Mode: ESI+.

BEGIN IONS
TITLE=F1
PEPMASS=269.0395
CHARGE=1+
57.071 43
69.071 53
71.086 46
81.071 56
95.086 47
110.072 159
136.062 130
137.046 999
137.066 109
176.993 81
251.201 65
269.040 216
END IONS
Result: Ion C6H15NaO8P+, likely [M+Na]+ of C6H15O8P; structure open. This ion alone may not settle the call. Retention time: 0.4 min.
Assigned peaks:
57.071: C4H9+
69.071: C5H9+
71.086: C5H11+
81.071: C6H9+
137.046: C4H9O5+
176.993: C3H7NaO5P+ (C3H8O3 lost)
269.040: C6H15NaO8P+ (precursor)

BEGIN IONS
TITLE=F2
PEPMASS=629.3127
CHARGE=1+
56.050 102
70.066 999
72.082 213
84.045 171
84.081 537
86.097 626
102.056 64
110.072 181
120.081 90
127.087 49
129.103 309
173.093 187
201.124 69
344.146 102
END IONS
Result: Ranked ion formulas (unconfirmed): C26H49N2O15+ (score 0.24, explains 95%). Low-mass fragments fit 173.093 C7H13N2O3+, 120.081 C8H10N+, 110.072 C5H8N3+, 102.056 C4H8NO2+, 86.097 C5H12N+, 84.081 C5H10N+, 84.045 C4H6NO+, 72.082 C4H10N+, 70.066 C4H8N+, 56.050 C3H6N+. Often a marker: 110.072 (histidine immonium), 86.097 (leucine or isoleucine immonium), 84.081 (lysine or pipecolate immonium); isomers are possible. Retention time: 2.3 min.

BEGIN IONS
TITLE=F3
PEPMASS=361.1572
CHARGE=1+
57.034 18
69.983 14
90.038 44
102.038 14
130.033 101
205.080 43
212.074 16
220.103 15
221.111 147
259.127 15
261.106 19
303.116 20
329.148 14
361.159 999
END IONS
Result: Ranked ion formulas (unconfirmed): C19H25N2O3S+ (score 0.26, explains 71%). Low-mass fragments fit 57.034 C3H5O+. Retention time: 2.5 min.

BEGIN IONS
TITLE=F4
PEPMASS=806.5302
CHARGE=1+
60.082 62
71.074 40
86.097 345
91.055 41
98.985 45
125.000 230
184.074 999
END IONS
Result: Tentative composition C45H77NO9P+. Retention time: 3.5 min.
Assigned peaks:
60.082: C3H10N+
86.097: C5H12N+
91.055: C7H7+
98.985: H4O4P+
125.000: C2H6O4P+
184.074: C5H15NO4P+

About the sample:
Sample origin: Mus musculus
MS platform: Q Exactive Plus
Sample metadata: method: C8 reverse phase, positive polarity, ddMS2, Q Exactive Plus; material: lung tissue; extract: methanol-water then dichloromethane-methanol; latitude and longitude as deposited: 35.19 N, 97.44 W; treatment: influenza A virus infection; health: influenza
Data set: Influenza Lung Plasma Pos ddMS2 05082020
